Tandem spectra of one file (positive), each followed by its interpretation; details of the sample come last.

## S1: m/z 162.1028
[81.045,1] C4H5N2+ loss of C5H7N
[90.977,5]
[94.065,1] C6H8N+ loss of C3H4N2
[95.060,1] C5H7N2+ loss of C4H5N
[105.034,12]
[109.076,1] C6H9N2+ loss of C3H3N
[119.061,1] C7H7N2+ loss of C2H5N
[121.016,2]
[121.076,4] C7H9N2+ loss of C2H3N
[122.071,8] C6H8N3+ loss of C3H4
[122.084,2] C7H10N2+•
[122.097,1] C8H12N+ loss of CN2
[123.079,4] C6H9N3+•
[134.071,1] C7H8N3+ loss of C2H4
[135.092,2] C8H11N2+ loss of HCN
[136.087,2] C7H10N3+ loss of C2H2
[139.026,1]
[140.082,3]
[144.056,1]
[145.076,2] C9H9N2+ loss of NH3
[146.072,1] C8H8N3+ loss of CH4
[162.103,100] C9H12N3+ (precursor)
Identity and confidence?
Ion formula C9H12N3+; adduct and structure open. Estimated probability 0.96. tR 7.3 min.

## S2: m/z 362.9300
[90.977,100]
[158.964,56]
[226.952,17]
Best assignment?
Probably not a sample metabolite as such: salt cluster ion, C2H9O10SNa6+. Estimated probability 0.97. tR 7.3 min.

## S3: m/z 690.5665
[57.034,19] C3H5O+
[59.050,58] C3H7O+
[69.070,4] C5H9+
[71.086,7] C5H11+
[79.054,4] C6H7+
[81.070,15] C6H9+
[83.086,7] C6H11+
[87.044,8] C4H7O2+
[95.086,15] C7H11+
[101.071,4]
[109.102,6] C8H13+
[115.076,6] C6H11O2+
[117.091,14] C6H13O2+
[157.123,4] C9H17O2+
[175.134,6] C9H19O3+
[235.207,6] C16H27O+
[309.277,14]
[352.245,6]
[510.694,4]
[579.039,4]
[625.478,4]
[690.565,100] C42H76NO6+ (precursor)
Best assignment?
Best ion formula, uncertain: C42H76NO6+. Estimated probability 0.53. tR 7.1 min.

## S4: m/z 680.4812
[57.070,30] C4H9+
[147.118,3]
[327.078,14] C18H16O4P+
[328.082,2]
[383.141,38] C22H24O4P+
[384.144,8]
[439.204,64] C26H32O4P+
[440.207,17]
[495.266,100] C30H40O4P+ loss of C12H27N
[496.270,30]
[551.329,48] C34H48O4P+ loss of C8H19N
[552.333,18]
[607.392,49] C38H56O4P+ loss of C4H11N
[608.396,21]
[663.455,26] C42H64O4P+ loss of NH3
[664.458,13] C42H65O4P+•
Best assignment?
Likely Tris(2,4-di-tert-butylphenyl)phosphate, CC(C)(C)c1ccc(OP(=O)(Oc2ccc(C(C)(C)C)cc2C(C)(C)C)Oc2ccc(C(C)(C)C)cc2C(C)(C)C)c(C(C)(C)C)c1 (C42H63O4P, [M+NH4]+). Likely class: Organic phosphoric acids and derivatives. Estimated probability 0.86. tR 7.2 min.
Candidates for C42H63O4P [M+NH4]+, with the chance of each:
  Tris(2,4-di-tert-butylphenyl)phosphate, CC(C)(C)c1ccc(OP(=O)(Oc2ccc(C(C)(C)C)cc2C(C)(C)C)Oc2ccc(C(C)(C)C)cc2C(C)(C)C)c(C(C)(C)C)c1 (0.86)
  something else (0.14)

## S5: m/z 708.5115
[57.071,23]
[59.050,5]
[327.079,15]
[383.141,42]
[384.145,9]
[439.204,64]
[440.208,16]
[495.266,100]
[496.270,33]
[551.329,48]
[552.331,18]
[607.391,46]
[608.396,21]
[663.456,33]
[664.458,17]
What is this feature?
Precursor loses C2H7N to 663.456. Low-mass fragments fit 57.071 C4H9+. Tentative formulas, best first: C37H76NO7P2+ (score 0.12, explains 97%). tR 7.2 min.

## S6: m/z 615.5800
[59.050,3] C3H7O+
[69.070,3] C5H9+
[71.086,2] C5H11+
[73.941,1]
[87.044,10] C4H7O2+
[89.060,3]
[90.977,2]
[133.086,2]
[158.965,1]
[197.066,2]
[250.252,2]
[255.233,2] C16H31O2+
[262.253,25] C18H32N+
[347.131,2]
[615.581,100] C38H76N2NaO2+ (precursor)
What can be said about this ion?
Likely CCCCCCCCCCCCCCCCCC(=O)NCCNC(=O)CCCCCCCCCCCCCCCCC or a close isomer (C38H76N2O2, [M+Na]+). Likely class: Fatty Acyls. This ion alone may not settle the call. Estimated probability 0.70. tR 7.1 min.

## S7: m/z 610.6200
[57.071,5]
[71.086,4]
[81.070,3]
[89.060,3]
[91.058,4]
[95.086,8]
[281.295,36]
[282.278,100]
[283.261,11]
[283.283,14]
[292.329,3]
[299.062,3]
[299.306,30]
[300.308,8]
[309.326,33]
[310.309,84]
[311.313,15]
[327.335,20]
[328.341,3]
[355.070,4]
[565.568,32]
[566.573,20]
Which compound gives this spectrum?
Low-mass fragments fit 95.086 C7H11+, 57.071 C4H9+. tR 7.1 min.

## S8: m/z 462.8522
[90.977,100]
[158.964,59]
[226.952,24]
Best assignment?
Probably not a sample metabolite as such: salt cluster ion, C4H8O10Cl2Na6K+. Estimated probability 0.87. tR 7.2 min.

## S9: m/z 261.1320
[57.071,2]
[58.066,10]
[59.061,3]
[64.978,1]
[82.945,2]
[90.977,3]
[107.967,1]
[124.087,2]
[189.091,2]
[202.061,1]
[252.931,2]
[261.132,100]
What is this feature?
Best ion formula, uncertain: C10H22NaO6+. This ion alone may not settle the call. tR 7.3 min.

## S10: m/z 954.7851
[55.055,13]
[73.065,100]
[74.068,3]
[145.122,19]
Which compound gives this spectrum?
Low-mass fragments fit 73.065 C4H9O+, 55.055 C4H7+. tR 7.0 min.

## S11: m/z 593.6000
[57.070,4]
[59.050,3]
[70.087,3]
[95.870,3]
[142.939,36]
[230.240,3]
[309.327,29] C20H41N2+
[310.309,100] C20H40NO+
[311.314,23]
[327.337,24] C20H43N2O+
[328.343,4]
[499.658,3]
Annotation?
Likely CCCCCCCCCCCCCCCCCC(=O)NCCNC(=O)CCCCCCCCCCCCCCCCC or a close isomer (C38H76N2O2, [M+H]+). Likely class: Fatty Acyls. Estimated probability 0.74. tR 7.3 min.
Candidates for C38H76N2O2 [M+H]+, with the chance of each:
  CCCCCCCCCCCCCCCCCC(=O)NCCNC(=O)CCCCCCCCCCCCCCCCC (0.74)
  N-(2-aminoethyl)-N-octadecanoyloctadecanamide, CCCCCCCCCCCCCCCCCC(=O)N(CCN)C(=O)CCCCCCCCCCCCCCCCC (0.05)
  something else (0.21)

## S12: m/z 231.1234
[82.065,3] C5H8N+ loss of C7H7N3O
[83.061,27] C4H7N2+ loss of C8H8N2O
[87.977,15]
[90.977,10]
[104.008,15]
[105.004,5]
[107.061,13] C6H7N2+ loss of C6H8N2O
[118.949,3]
[121.973,4]
[124.087,4] C6H10N3+ loss of C6H5NO
[125.071,2] C6H9N2O+ loss of C6H6N2
[147.014,3]
[148.087,22] C8H10N3+ loss of C4H5NO
[149.071,25] C8H9N2O+ loss of C4H6N2
[150.066,58] C7H8N3O+ loss of C5H7N
[162.998,17]
[165.963,6]
[167.962,3]
[184.888,2]
[189.114,13] C10H13N4+ loss of C2H2O
[190.097,20] C10H12N3O+ loss of C2H3N
[231.124,100] C12H15N4O+ (precursor)
What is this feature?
Best ion formula, uncertain: C12H15N4O+. The call may need more than this one scan. Estimated probability 0.81. tR 7.4 min.

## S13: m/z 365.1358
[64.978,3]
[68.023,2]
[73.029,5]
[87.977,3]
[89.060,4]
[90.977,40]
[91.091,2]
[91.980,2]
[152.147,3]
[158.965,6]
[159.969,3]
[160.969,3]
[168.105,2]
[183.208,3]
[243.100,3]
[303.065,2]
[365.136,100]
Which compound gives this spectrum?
Best ion formula, uncertain: C20H22NaO5+. This ion alone may not settle the call. tR 7.4 min.

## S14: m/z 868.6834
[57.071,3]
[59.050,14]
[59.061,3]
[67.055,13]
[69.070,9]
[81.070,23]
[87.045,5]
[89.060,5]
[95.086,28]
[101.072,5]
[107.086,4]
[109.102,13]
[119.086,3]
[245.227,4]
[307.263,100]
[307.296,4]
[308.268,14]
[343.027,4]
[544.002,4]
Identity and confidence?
Low-mass fragments fit 109.102 C8H13+, 95.086 C7H11+, 87.045 C4H7O2+, 81.070 C6H9+, 69.070 C5H9+, 67.055 C5H7+, 59.050 C3H7O+. tR 7.1 min.

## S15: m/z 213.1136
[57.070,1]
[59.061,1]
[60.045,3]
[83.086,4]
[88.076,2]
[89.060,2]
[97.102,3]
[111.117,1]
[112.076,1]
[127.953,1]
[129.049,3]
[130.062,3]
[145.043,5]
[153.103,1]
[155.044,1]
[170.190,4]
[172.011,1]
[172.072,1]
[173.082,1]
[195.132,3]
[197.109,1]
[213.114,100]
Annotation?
Best ion formula, uncertain: C12H13N4+. This ion alone may not settle the call. tR 7.2 min.

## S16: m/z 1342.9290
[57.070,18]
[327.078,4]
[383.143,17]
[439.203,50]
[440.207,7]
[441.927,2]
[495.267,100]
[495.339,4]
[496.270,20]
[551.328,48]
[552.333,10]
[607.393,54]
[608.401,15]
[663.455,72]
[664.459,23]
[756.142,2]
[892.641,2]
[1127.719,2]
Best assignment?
Best ion formula, uncertain: C84H130NO8P2+. This ion alone may not settle the call. Much of the strong signal is not assigned to this ion. tR 7.2 min.

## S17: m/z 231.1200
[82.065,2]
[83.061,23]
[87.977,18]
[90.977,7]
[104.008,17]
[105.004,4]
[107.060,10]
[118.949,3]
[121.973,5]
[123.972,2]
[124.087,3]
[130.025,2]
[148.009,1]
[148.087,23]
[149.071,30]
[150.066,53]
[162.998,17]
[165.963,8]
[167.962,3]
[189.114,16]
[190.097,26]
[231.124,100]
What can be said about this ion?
Low-mass fragments fit 124.087 C6H10N3+, 107.060 C6H7N2+, 83.061 C4H7N2+. tR 7.0 min.

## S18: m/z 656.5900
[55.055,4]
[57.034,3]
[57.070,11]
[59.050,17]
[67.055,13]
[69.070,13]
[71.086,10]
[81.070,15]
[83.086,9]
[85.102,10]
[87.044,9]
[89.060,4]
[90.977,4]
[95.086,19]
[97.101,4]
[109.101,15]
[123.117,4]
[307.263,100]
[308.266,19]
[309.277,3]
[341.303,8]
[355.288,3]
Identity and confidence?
Low-mass fragments fit 109.101 C8H13+, 95.086 C7H11+, 87.044 C4H7O2+, 85.102 C6H13+, 83.086 C6H11+, 81.070 C6H9+, 71.086 C5H11+, 69.070 C5H9+, 67.055 C5H7+, 59.050 C3H7O+, 57.070 C4H9+. tR 7.3 min.

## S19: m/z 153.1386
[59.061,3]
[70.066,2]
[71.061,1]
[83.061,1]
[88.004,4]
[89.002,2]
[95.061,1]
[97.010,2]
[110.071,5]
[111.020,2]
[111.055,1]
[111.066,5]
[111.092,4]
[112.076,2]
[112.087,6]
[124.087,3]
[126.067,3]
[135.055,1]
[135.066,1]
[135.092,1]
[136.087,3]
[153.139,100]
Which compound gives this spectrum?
Best ion formula, uncertain: C9H17N2+. A better scan would help confirm this. tR 7.3 min.

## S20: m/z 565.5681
[81.070,2]
[90.977,11]
[109.102,2]
[158.964,10]
[226.952,26]
[262.253,8] C18H32N+
[264.268,9] C18H34N+
[281.295,31] C18H37N2+
[282.279,100] C18H36NO+
[283.283,15]
[299.305,24] C18H39N2O+
[300.309,5]
[309.326,34] C20H41N2+
[310.309,89] C20H40NO+
[311.313,17]
[327.337,21] C20H43N2O+
[328.339,5]
[397.382,4] C24H49N2O2+ loss of C12H24
[565.567,11] C36H73N2O2+ (precursor)
Best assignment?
Likely N-[2-(hexadecanoylamino)ethyl]octadecanamide, CCCCCCCCCCCCCCCCCC(=O)NCCNC(=O)CCCCCCCCCCCCCCC or a close isomer (C36H72N2O2, [M+H]+). Estimated probability 0.72. tR 7.1 min.
Candidates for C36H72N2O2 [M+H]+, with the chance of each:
  N-[2-(hexadecanoylamino)ethyl]octadecanamide, CCCCCCCCCCCCCCCCCC(=O)NCCNC(=O)CCCCCCCCCCCCCCC (0.72)
  something else (0.28)

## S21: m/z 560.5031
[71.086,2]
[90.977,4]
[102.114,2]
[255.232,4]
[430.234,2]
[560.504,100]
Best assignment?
Ion formula C34H67NNaO3+; adduct and structure open. This ion alone may not settle the call. tR 7.1 min.

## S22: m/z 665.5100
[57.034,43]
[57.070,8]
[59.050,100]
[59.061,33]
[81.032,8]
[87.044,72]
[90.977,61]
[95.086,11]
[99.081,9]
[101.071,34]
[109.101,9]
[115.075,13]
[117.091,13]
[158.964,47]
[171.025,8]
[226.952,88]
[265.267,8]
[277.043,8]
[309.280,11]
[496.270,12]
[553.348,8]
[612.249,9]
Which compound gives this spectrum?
Low-mass fragments fit 109.101 C8H13+, 101.071 C4H9N2O+, 99.081 C6H11O+, 95.086 C7H11+, 87.044 C4H7O2+, 59.061 C2H7N2+, 59.050 C3H7O+, 57.070 C4H9+, 57.034 C3H5O+. tR 7.3 min.

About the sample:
Organism or sample type: Homo sapiens
Acquired on: Q Exactive
Study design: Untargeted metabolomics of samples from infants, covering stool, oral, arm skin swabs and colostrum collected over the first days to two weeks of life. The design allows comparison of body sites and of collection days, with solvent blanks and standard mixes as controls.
Sample: time: day 6; extract: ethanol-water (9:1); material: feces; method: C18 reverse phase, positive ESI, Q Exactive
Tags: SEED, untargeted metabolomics, fecal
